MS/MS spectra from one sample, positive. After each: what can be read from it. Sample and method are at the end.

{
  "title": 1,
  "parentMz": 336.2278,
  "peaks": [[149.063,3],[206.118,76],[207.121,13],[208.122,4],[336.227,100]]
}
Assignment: Ion formula probably C18H30N3O3+. This scan alone may not settle the call. tR 1.5 min.
Peak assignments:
  336.227: C18H30N3O3+ (precursor)
  206.118: C12H16NO2+

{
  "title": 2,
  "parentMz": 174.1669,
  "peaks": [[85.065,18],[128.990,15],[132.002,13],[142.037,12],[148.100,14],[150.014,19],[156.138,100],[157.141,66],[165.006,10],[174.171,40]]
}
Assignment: Precursor loses NH3 to 157.141. No confident formula. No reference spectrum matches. tR 0.7 min.

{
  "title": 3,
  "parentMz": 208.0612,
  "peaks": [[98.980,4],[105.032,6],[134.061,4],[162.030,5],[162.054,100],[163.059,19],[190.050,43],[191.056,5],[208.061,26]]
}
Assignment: C10H10NO4+; most likely C10H9NO4 as [M+H]+. No structure assigned. This scan alone may not settle the call. tR 1.6 min.
Peak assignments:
  208.061: C10H10NO4+ (precursor)
  190.050: C10H8NO3+ loss of H2O
  162.054: C9H8NO2+ loss of CH2O2
  134.061: C8H8NO+ loss of C2H2O3
  105.032: C7H5O+

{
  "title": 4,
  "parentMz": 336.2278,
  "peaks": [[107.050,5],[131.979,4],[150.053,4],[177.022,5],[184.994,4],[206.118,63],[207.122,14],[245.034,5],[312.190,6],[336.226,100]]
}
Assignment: C18H30N3O3+; most likely C18H29N3O3 as [M+H]+. No structure assigned. Likely class: Phenols. This scan alone may not settle the call. tR 1.4 min.
Peak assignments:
  336.226: C18H30N3O3+ (precursor)
  206.118: C12H16NO2+
  107.050: C7H7O+
Possible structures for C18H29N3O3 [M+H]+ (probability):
  CC(=O)NCCCCNCCCNC(=O)CCc1ccc(O)cc1 (in silico) 0.20
  other 0.80

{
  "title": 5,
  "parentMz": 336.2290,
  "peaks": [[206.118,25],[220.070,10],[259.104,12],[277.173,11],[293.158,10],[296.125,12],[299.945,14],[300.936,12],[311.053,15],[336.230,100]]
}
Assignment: Ion formula C18H30N3O3+; adduct and structure open. This scan alone may not settle the call. tR 1.4 min.

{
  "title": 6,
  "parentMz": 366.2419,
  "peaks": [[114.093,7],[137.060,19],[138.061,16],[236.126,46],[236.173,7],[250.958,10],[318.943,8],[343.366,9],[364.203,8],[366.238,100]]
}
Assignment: Ion formula probably C19H32N3O4+. This scan alone may not settle the call. tR 1.9 min.

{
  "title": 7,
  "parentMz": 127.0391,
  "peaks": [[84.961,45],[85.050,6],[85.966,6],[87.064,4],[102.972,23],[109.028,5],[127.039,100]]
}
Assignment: Ion formula probably C6H7O3+. tR 1.8 min.

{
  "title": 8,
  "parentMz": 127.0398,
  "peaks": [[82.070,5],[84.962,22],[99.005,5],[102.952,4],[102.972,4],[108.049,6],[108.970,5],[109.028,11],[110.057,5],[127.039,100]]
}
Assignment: Ion formula probably C6H7O3+. This scan alone may not settle the call. tR 0.7 min.

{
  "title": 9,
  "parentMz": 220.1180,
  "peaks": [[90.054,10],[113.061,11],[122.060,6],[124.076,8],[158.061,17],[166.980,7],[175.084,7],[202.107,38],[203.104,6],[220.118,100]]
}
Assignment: C9H18NO5+; most likely C9H17NO5 as [M+H]+. No structure assigned. tR 0.6 min.
Peak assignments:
  220.118: C9H18NO5+ (precursor)
  202.107: C9H16NO4+ loss of H2O
  124.076: C7H10NO+ loss of C2H8O4
  122.060: C7H8NO+ loss of C2H10O4
  113.061: C6H9O2+
  90.054: C3H8NO2+
Possible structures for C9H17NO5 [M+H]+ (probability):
  pantothenic acid, CC(C)(CO)C(O)C(=O)NCCC(=O)O 0.33
  OCC1C(O)C(O)C2CC(O)C(O)CN12 0.04
  Hyacinthacine c4, CC1C(O)C(O)C2C(O)C(O)C(CO)N12 0.03
  other 0.60

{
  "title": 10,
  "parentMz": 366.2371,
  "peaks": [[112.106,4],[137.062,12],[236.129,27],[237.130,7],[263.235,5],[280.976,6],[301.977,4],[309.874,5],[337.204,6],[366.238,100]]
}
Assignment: Ion formula C19H32N3O4+; adduct and structure open. This scan alone may not settle the call. tR 1.9 min.

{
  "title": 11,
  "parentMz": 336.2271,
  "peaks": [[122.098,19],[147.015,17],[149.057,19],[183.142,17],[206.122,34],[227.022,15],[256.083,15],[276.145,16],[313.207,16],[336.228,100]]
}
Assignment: Ion formula probably C18H30N3O3+. This scan alone may not settle the call. Much of the strong signal is not assigned to this ion. tR 1.4 min.

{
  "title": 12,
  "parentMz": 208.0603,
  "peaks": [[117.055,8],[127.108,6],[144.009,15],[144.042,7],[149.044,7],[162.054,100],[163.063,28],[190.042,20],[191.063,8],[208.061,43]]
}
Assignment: C10H10NO4+; most likely C10H9NO4 as [M+H]+. No structure assigned. tR 1.5 min.
Peak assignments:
  208.061: C10H10NO4+ (precursor)
  162.054: C9H8NO2+ loss of CH2O2

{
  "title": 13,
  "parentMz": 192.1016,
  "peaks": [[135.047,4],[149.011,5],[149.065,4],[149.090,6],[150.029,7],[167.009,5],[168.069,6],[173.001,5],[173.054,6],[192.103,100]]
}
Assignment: Ion formula probably C11H14NO2+. This scan alone may not settle the call. tR 2.1 min.

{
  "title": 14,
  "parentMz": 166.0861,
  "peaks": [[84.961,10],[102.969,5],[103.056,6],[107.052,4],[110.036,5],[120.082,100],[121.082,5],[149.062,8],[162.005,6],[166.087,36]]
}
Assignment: [M+H]+ of C9H11NO2, probably Phenylalanine, NC(Cc1ccccc1)C(=O)O. Likely class: Carboxylic acids and derivatives. This scan alone may not settle the call. tR 0.5 min.
Peak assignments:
  166.087: C9H12NO2+ (precursor)
  120.082: C8H10N+ phenylalanine immonium
Possible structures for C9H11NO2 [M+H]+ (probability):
  Phenylalanine, NC(Cc1ccccc1)C(=O)O 0.88
  other 0.12

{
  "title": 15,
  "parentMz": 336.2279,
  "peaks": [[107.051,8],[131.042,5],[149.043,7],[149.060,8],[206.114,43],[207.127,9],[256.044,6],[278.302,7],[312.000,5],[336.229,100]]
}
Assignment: Ion formula C18H30N3O3+; adduct and structure open. This scan alone may not settle the call. tR 1.4 min.

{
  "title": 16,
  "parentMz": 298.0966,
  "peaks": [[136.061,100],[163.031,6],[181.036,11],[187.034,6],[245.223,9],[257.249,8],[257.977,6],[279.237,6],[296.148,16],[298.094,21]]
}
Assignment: [M+H]+ of C11H15N5O3S; best candidate, uncertain: 5'-methylthioadenosine, CSCC1OC(n2cnc3c(N)ncnc32)C(O)C1O. This scan alone may not settle the call. tR 1.1 min.
Peak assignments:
  298.094: C11H16N5O3S+ (precursor)
  187.034: C10H7N2S+
  181.036: C6H5N4O3+
  136.061: C5H6N5+
Possible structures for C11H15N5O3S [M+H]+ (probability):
  5'-methylthioadenosine, CSCC1OC(n2cnc3c(N)ncnc32)C(O)C1O 0.51
  CSC1C(O)C(CO)OC1n1cnc2c(N)ncnc21 0.04
  other 0.45

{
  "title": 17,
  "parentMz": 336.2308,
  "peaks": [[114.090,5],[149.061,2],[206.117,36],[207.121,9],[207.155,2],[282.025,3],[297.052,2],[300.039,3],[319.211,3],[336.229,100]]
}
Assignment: C18H30N3O3+; most likely C18H29N3O3 as [M+H]+. No structure assigned. This scan alone may not settle the call. tR 1.6 min.
Peak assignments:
  336.229: C18H30N3O3+ (precursor)
  206.117: C12H16NO2+
  149.061: C9H9O2+
Possible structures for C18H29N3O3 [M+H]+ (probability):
  CC(=O)NCCCCNCCCNC(=O)CCc1ccc(O)cc1 (in silico) 0.16
  other 0.84

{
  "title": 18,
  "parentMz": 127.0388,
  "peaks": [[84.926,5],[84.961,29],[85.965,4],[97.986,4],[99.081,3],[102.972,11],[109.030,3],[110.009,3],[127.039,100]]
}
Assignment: Likely inorganic or metal-containing ion. tR 0.7 min.

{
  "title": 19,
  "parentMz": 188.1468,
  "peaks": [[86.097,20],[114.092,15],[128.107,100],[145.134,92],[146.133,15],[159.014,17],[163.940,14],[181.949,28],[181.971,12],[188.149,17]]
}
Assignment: By mass alone: 86.097 C5H12N+. Possible markers: 86.097 (leucine or isoleucine immonium). No confident formula. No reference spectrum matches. tR 0.8 min.

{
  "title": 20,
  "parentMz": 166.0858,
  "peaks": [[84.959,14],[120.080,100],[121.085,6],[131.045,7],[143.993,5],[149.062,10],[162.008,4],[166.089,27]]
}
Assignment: C9H12NO2+; most likely C9H11NO2 as [M+H]+. No structure assigned. This scan alone may not settle the call. tR 0.6 min.
Peak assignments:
  120.080: C8H10N+ loss of CH2O2
Possible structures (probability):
  Cinnamic acid, O=C(O)C=Cc1ccccc1 as [M+NH4]+ 0.11
  Phenylalanine, NC(Cc1ccccc1)C(=O)O as [M+H]+ 0.05
  other 0.84

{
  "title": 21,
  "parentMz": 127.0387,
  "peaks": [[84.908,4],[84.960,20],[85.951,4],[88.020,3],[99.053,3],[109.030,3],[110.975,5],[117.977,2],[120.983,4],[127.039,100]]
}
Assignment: Ion formula probably C6H7O3+. This scan alone may not settle the call. tR 0.6 min.

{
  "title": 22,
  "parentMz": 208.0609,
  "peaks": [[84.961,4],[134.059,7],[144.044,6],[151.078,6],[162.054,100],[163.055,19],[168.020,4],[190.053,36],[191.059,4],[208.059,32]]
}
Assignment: C10H10NO4+; most likely C10H9NO4 as [M+H]+. No structure assigned. This scan alone may not settle the call. tR 1.5 min.
Peak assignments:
  208.059: C10H10NO4+ (precursor)
  162.054: C9H8NO2+ loss of CH2O2
  144.044: C9H6NO+ loss of CH2O2 + H2O
  134.059: C8H8NO+ loss of C2H2O3

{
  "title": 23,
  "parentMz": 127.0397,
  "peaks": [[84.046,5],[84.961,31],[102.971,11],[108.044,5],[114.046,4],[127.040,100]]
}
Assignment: Ion formula probably C6H7O3+. This scan alone may not settle the call. tR 0.7 min.

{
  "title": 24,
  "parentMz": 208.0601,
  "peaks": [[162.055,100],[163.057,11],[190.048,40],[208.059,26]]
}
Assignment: C10H10NO4+; most likely C10H9NO4 as [M+H]+. No structure assigned. This scan alone may not settle the call. tR 1.5 min.
Peak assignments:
  208.059: C10H10NO4+ (precursor)
  162.055: C9H8NO2+ loss of CH2O2

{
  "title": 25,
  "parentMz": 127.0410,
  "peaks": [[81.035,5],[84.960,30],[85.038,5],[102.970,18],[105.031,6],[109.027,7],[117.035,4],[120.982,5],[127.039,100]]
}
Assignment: Likely inorganic or metal-containing ion. tR 0.8 min.

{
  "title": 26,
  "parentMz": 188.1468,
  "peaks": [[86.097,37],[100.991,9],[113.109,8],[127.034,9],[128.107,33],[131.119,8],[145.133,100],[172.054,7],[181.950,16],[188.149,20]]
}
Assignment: By mass alone: 86.097 C5H12N+. Possible markers: 86.097 (leucine or isoleucine immonium). No confident formula. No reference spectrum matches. tR 0.8 min.

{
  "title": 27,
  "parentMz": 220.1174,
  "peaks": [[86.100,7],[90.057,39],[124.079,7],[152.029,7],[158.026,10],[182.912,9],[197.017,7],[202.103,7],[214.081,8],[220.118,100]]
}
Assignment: Ion formula probably C9H18NO5+. tR 0.6 min.

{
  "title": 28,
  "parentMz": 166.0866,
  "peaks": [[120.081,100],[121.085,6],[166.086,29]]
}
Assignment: [M+H]+ of C9H11NO2, probably Phenylalanine, NC(Cc1ccccc1)C(=O)O. This scan alone may not settle the call. tR 0.6 min.
Peak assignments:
  166.086: C9H12NO2+ (precursor)
  120.081: C8H10N+ phenylalanine immonium
Possible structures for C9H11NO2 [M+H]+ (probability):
  Phenylalanine, NC(Cc1ccccc1)C(=O)O 0.81
  other 0.19

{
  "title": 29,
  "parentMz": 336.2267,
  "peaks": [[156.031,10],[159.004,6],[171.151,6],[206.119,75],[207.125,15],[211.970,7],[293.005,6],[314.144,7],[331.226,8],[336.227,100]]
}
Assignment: C18H30N3O3+; most likely C18H29N3O3 as [M+H]+. No structure assigned. Likely class: Phenols. This scan alone may not settle the call. tR 1.4 min.
Peak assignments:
  336.227: C18H30N3O3+ (precursor)
  206.119: C12H16NO2+
  171.151: C9H19N2O+
Possible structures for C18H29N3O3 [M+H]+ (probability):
  CC(=O)NCCCCNCCCNC(=O)CCc1ccc(O)cc1 (in silico) 0.18
  other 0.82

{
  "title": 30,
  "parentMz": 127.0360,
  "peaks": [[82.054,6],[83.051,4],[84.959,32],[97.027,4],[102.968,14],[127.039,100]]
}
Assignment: Likely inorganic or metal-containing ion. This scan alone may not settle the call. tR 1.2 min.

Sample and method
Sample origin: Homo sapiens
MS platform: impact
Preparation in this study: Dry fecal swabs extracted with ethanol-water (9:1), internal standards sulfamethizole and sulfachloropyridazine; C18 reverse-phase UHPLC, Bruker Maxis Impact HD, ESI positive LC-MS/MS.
Sample: clinical group: healthy; time: day 12; material: feces; extract: ethanol-water (9:1); method: C18 reverse phase, ESI positive, Maxis Impact HD
Study: Malawi Legume Study
